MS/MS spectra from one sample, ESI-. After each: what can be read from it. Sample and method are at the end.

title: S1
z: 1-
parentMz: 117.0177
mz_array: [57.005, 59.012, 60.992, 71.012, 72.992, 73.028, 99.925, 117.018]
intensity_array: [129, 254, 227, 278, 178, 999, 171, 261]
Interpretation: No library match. No confident formula. Mass differences fit CO2 to 73.028. The spectrum may be mixed. It comes off at 5.5 min. Energy setting: 35.

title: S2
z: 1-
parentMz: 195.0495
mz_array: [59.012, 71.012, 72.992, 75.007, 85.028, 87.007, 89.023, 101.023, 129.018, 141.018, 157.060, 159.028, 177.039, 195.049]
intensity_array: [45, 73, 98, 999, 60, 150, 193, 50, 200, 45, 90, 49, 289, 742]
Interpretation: Ion formula C6H11O7-; adduct and structure open. A better scan would help confirm this. Much of the strong signal is not assigned to this ion. It comes off at 5.9 min. Energy setting: 35.

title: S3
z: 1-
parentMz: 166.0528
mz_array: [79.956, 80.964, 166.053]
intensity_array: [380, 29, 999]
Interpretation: Likely inorganic or metal-containing ion. A better scan would help confirm this. It comes off at 5.9 min. Energy setting: 35.

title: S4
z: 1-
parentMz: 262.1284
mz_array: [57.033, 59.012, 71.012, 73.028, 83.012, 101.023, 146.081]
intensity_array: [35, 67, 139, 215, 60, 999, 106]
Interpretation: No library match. No confident formula. It comes off at 6.1 min. Energy setting: 35.

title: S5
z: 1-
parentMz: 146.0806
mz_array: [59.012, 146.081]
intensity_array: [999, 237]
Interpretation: Ion formula C6H12NO3-; adduct and structure open. A better scan would help confirm this. It comes off at 6.2 min. Energy setting: 35.

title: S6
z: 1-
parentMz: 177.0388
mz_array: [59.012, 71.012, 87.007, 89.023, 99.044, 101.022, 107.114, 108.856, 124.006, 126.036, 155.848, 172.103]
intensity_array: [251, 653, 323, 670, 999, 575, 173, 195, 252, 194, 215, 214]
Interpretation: Ion formula C6H9O6-; adduct and structure open. This ion alone may not settle the call. Much of the strong signal is not assigned to this ion. It comes off at 6.2 min. Energy setting: 35.

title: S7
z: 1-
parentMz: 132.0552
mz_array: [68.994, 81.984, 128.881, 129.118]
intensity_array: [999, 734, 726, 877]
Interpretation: Tentative composition C7H6N3-. A better scan would help confirm this. Much of the strong signal is not assigned to this ion. It comes off at 6.5 min. Energy setting: 35.

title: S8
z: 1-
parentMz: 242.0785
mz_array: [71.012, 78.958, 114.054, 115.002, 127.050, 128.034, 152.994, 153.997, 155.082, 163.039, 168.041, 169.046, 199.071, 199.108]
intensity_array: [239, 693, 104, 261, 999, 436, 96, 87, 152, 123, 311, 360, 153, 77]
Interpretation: Ion formula C7H17NO6P-; adduct and structure open. A better scan would help confirm this. It comes off at 7.0 min. Energy setting: 35.

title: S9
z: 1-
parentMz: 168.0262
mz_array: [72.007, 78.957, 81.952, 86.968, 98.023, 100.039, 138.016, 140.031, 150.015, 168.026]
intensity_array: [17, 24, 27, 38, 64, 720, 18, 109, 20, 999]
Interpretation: Reads as salt cluster ion (C5H7NO4Na-). It comes off at 7.1 min. Energy setting: 35.

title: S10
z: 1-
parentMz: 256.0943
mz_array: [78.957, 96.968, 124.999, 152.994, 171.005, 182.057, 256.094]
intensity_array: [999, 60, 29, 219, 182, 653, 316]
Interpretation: Ion formula C8H19NO6P-; adduct and structure open. Much of the strong signal is not assigned to this ion. It comes off at 7.1 min. Energy setting: 35.

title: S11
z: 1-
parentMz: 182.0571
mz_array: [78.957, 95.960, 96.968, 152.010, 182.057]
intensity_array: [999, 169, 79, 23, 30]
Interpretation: Likely inorganic or metal-containing ion. It comes off at 7.5 min. Energy setting: 35.

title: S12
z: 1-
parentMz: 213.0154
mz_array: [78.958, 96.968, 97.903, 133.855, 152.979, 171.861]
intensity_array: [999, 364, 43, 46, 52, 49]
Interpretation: Ion C5H10O7P-, likely [M-H]- of C5H11O7P; structure open. Much of the strong signal is not assigned to this ion. The spectrum may be mixed. It comes off at 7.5 min. Energy setting: 35.

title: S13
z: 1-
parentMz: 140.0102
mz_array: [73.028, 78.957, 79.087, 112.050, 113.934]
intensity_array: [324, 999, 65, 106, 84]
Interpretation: Ion formula C2H7NO4P-; adduct and structure open. Much of the strong signal is not assigned to this ion. The spectrum may be mixed. It comes off at 7.6 min. Energy setting: 35.

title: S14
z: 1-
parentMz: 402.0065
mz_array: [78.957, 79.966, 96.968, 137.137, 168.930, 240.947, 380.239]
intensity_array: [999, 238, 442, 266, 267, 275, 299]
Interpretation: Likely inorganic or metal-containing ion. It comes off at 7.9 min. Energy setting: 35.

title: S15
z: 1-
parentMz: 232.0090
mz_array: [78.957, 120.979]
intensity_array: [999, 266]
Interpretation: Ion formula C4H8N3NaO5P-; adduct and structure open. This ion alone may not settle the call. Much of the strong signal is not assigned to this ion. It comes off at 7.9 min. Energy setting: 35.

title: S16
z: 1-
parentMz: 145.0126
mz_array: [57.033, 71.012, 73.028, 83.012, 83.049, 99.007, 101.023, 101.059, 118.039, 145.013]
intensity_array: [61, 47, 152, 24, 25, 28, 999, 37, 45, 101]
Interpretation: [M-H]- of C5H6O5, probably Alpha-ketoglutaric acid, O=C(O)CCC(=O)C(=O)O. It comes off at 8.0 min. Energy setting: 35.

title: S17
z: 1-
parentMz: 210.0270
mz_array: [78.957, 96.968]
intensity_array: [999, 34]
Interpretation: Tentative composition C4H9N3O5P-. The call may need more than this one scan. Much of the strong signal is not assigned to this ion. It comes off at 8.2 min. Energy setting: 35.

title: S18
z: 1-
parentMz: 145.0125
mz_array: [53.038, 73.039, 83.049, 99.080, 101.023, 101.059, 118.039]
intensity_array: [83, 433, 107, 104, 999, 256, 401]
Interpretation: Tentative composition C5H5O5-. A better scan would help confirm this. It comes off at 8.4 min. Energy setting: 35.

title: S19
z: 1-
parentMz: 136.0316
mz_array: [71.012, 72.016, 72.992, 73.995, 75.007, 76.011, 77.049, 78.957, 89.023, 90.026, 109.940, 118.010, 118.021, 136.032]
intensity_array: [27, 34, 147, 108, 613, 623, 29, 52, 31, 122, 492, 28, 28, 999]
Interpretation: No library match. No confident formula. Mass differences fit CH2O2 to 90.026, C2H4O2 to 76.011. It comes off at 8.6 min. Energy setting: 35.

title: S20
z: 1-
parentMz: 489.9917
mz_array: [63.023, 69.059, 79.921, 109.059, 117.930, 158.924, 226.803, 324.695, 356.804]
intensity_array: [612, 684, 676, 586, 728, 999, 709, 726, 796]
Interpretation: Tentative composition C10H15N5O12P3-. Much of the strong signal is not assigned to this ion. It comes off at 8.8 min. Energy setting: 35.

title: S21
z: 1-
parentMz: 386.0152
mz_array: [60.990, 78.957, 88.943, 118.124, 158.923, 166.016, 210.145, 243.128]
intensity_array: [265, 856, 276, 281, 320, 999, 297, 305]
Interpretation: Tentative composition C9H14N3O10P2-. Much of the strong signal is not assigned to this ion. The spectrum may be mixed. It comes off at 9.0 min. Energy setting: 35.

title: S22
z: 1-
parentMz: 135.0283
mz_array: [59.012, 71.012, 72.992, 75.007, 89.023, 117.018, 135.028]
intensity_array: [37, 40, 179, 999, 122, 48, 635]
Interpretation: Ion formula C4H7O5-; adduct and structure open. Much of the strong signal is not assigned to this ion. It comes off at 9.0 min. Energy setting: 35.

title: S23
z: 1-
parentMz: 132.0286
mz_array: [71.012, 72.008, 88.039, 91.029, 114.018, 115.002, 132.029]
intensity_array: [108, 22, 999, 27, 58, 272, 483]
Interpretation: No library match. No confident formula. Mass differences fit NH3 to 115.002, CO2 to 88.039. It comes off at 9.2 min. Energy setting: 35.

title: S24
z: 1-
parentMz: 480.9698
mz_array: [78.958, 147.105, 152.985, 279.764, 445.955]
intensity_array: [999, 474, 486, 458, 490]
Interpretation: Likely inorganic or metal-containing ion. It comes off at 9.4 min. Energy setting: 35.

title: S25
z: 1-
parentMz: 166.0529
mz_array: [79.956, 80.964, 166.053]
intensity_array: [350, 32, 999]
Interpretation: Tentative composition C7H9N3P-. May be an in-source fragment. It comes off at 9.5 min. Energy setting: 35.

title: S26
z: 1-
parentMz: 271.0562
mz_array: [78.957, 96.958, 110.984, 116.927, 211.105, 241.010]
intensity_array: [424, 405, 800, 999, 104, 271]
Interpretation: Likely inorganic or metal-containing ion. It comes off at 9.9 min. Energy setting: 35.

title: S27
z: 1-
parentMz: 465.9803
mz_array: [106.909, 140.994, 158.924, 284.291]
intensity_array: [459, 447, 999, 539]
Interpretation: Ion C9H15N3O13P3-, likely [M-H]- of C9H16N3O13P3; structure open. Much of the strong signal is not assigned to this ion. It comes off at 10.1 min. Energy setting: 35.

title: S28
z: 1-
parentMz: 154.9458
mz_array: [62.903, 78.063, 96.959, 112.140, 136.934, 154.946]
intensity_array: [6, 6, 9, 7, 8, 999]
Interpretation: Likely inorganic or metal-containing ion. It comes off at 10.2 min. Energy setting: 35.

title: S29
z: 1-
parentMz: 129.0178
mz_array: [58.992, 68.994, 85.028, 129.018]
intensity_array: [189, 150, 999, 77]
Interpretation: Tentative composition C5H5O4-. It comes off at 10.3 min. Energy setting: 35.

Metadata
Organism or sample type: Mus musculus
MS platform: Thermo Q Exactive Orbitrap
Method: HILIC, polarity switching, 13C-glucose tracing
Material: placenta
Genotype: wild type
This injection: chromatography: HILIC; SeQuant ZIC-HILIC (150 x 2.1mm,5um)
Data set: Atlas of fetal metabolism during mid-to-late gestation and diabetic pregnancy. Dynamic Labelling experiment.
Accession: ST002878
